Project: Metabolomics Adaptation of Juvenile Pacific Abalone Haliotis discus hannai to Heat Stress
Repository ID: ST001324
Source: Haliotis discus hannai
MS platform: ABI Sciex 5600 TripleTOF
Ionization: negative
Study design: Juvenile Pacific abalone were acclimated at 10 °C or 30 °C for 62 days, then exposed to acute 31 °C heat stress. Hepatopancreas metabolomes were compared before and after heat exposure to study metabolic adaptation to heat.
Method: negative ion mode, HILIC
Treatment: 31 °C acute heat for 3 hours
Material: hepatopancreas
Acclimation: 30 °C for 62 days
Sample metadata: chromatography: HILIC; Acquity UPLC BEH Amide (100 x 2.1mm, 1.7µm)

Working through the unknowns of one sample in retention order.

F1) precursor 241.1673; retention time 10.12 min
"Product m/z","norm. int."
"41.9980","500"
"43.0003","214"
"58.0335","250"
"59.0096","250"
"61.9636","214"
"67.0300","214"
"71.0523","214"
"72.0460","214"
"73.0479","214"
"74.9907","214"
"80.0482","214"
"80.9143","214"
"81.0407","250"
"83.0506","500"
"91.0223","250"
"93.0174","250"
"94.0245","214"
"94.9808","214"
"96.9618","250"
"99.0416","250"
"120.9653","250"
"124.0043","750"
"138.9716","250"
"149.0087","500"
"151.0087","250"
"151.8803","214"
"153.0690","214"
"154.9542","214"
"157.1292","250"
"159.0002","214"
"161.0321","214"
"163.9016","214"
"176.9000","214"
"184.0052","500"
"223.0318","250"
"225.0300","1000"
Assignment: By mass alone: 72.0460 C3H6NO-, 71.0523 C4H7O-, 67.0300 C3H3N2-.

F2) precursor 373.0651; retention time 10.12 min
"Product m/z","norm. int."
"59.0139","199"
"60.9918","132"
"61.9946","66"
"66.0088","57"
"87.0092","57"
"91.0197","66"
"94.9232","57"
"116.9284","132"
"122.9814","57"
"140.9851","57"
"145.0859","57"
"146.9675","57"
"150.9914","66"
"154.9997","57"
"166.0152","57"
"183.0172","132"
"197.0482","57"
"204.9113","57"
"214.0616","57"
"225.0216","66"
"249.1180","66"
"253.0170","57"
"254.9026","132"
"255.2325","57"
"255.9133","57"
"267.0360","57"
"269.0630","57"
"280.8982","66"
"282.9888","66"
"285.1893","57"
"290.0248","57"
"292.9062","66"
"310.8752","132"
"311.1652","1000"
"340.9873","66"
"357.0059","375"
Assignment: By mass alone: 87.0092 C3H3O3-, 59.0139 C2H3O2-.

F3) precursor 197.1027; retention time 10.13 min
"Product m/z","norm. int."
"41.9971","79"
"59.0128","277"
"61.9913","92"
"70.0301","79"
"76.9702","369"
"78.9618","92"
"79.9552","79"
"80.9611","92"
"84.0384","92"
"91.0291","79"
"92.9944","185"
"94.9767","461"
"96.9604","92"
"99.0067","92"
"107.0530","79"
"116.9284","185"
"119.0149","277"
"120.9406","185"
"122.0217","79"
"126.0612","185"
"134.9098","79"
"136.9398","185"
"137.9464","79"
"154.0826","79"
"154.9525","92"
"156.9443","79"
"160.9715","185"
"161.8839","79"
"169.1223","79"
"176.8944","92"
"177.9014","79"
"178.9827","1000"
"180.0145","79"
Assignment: By mass alone: 70.0301 C3H4NO-.

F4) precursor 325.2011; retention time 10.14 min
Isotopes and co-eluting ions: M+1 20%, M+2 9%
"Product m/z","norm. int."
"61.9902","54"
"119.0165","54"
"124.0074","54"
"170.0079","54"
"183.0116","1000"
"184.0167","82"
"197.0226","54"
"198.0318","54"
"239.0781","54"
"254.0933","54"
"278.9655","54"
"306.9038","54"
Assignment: Tentative composition C18H29O5-. The call may need more than this one scan.

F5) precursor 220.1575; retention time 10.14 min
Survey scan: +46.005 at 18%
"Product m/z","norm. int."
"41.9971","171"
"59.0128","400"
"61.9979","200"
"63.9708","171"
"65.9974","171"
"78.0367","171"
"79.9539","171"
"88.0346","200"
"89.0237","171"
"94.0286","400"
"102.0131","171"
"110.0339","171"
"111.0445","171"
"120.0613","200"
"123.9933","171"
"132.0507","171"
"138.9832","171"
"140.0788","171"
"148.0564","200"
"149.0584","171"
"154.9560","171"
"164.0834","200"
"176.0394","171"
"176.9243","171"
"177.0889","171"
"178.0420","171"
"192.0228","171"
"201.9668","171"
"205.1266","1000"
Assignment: No confident match or formula.

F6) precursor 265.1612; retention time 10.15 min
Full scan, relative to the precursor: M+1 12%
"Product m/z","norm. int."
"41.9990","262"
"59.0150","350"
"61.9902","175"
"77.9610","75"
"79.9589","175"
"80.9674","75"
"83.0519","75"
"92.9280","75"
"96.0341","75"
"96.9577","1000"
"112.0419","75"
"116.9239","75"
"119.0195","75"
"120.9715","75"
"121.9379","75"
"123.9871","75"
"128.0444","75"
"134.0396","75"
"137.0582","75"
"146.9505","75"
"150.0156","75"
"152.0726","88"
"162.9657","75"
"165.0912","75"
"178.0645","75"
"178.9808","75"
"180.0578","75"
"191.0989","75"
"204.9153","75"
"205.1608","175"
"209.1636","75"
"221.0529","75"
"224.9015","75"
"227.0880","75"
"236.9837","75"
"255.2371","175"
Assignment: By mass alone: 59.0150 C2H3O2-.

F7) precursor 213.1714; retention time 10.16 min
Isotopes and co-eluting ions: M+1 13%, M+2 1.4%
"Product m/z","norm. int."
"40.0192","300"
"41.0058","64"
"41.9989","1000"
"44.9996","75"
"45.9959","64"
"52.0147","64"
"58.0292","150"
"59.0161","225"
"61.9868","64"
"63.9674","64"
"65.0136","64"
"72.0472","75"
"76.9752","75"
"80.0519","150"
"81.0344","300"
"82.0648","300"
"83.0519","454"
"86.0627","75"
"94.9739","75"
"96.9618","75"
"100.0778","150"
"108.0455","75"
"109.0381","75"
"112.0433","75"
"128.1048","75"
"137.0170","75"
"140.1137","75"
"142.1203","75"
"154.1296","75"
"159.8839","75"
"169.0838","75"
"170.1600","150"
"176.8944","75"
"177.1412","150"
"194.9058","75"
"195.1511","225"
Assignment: By mass alone: 80.0519 C5H6N-, 58.0292 C2H4NO-, 40.0192 C2H2N-. Formula candidates: C10H21N4O-, score 0.23.

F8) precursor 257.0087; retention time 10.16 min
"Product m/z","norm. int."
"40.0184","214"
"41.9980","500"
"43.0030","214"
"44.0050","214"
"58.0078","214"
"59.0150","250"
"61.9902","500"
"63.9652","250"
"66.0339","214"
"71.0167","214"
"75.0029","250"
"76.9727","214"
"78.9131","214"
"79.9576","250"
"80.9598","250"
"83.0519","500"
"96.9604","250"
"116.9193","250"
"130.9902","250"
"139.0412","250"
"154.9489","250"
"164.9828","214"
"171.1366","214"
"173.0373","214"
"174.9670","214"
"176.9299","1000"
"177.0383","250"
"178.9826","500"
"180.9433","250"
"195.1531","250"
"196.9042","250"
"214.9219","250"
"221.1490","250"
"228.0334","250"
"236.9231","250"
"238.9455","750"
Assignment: By mass alone: 59.0150 C2H3O2-, 40.0184 C2H2N-.

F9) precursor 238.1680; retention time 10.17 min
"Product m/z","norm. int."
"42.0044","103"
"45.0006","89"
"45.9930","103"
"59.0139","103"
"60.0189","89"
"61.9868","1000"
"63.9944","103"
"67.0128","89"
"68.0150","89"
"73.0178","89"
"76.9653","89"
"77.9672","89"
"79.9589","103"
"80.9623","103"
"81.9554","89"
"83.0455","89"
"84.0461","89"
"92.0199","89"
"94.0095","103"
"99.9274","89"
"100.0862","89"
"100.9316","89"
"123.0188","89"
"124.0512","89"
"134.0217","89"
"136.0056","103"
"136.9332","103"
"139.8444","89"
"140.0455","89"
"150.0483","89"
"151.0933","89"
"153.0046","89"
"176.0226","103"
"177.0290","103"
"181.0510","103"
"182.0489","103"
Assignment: Not annotated. The spectrum may be mixed.

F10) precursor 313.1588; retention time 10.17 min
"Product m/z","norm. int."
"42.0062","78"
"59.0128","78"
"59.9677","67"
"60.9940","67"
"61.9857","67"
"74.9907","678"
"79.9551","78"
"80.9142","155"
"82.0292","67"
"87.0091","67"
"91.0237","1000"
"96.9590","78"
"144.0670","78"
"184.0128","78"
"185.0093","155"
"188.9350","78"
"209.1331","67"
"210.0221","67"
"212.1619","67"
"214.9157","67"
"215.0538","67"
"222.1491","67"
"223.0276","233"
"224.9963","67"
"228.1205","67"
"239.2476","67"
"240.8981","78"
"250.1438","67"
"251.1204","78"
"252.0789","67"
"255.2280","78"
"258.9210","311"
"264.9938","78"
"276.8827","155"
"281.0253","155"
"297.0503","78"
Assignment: By mass alone: 87.0091 C3H3O3-, 59.0128 C2H3O2-.

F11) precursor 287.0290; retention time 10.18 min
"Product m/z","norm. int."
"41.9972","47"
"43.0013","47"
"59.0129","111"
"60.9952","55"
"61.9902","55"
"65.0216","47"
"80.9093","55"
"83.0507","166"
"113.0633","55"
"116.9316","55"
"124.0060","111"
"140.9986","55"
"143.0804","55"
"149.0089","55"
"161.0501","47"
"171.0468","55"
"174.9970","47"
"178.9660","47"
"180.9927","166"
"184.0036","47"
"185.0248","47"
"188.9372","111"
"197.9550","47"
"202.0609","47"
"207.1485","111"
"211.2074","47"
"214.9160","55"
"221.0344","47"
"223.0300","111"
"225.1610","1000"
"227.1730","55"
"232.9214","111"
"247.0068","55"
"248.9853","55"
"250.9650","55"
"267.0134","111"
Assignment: By mass alone: 59.0129 C2H3O2-.

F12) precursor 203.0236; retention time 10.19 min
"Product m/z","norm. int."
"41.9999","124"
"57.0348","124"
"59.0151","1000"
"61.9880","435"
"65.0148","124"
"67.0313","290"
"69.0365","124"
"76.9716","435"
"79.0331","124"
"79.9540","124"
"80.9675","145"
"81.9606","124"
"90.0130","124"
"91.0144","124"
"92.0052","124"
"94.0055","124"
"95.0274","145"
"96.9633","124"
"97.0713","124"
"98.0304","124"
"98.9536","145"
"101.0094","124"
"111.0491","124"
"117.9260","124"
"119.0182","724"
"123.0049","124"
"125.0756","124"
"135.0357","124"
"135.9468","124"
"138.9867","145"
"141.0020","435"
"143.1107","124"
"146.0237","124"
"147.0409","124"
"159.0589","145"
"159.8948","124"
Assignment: Formula candidates: C5H7N4O3S-, score 0.67. Assuming C5H7N4O3S-: fragments: 95.0274 C4H3N2O-, 94.0055 C3N3O-, 80.9675 HO3S-, 76.9716 CHO2S-, 67.0313 C3H3N2-, 65.0148 C3HN2-, 59.0151 C2H3O2-, 57.0348 C3H5O-, 41.9999 CNO-.

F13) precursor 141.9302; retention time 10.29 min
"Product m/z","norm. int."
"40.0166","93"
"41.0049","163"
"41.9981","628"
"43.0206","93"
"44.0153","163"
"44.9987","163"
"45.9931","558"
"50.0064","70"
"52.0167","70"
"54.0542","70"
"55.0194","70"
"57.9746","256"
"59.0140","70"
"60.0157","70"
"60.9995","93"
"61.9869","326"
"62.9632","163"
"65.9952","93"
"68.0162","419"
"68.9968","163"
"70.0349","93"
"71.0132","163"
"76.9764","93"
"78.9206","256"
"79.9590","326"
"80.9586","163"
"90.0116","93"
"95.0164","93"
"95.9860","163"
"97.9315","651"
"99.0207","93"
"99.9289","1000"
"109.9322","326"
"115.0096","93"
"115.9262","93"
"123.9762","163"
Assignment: Unknown.
